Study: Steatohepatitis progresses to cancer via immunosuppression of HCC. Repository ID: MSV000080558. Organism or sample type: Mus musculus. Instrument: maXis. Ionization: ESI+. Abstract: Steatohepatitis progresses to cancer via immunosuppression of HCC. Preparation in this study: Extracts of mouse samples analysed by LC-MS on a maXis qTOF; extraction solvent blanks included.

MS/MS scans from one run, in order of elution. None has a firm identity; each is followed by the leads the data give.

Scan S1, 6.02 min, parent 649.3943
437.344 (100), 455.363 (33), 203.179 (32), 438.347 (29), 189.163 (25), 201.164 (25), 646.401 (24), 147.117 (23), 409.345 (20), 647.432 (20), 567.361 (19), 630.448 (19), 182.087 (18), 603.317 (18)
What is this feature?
Best ion formula, uncertain: C36H57O10+. Some main peaks are unassigned, so the spectrum may be mixed.

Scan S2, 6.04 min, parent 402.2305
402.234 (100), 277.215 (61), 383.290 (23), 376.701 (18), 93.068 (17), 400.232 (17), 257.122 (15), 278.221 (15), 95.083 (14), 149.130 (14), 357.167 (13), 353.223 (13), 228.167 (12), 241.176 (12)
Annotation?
No confident formula. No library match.

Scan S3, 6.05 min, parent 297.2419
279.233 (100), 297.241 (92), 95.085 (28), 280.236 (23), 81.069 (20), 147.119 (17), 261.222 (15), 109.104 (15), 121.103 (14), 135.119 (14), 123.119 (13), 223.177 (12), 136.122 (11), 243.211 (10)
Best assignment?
Ion formula C18H33O3+; adduct and structure open. This scan alone may not settle the call.
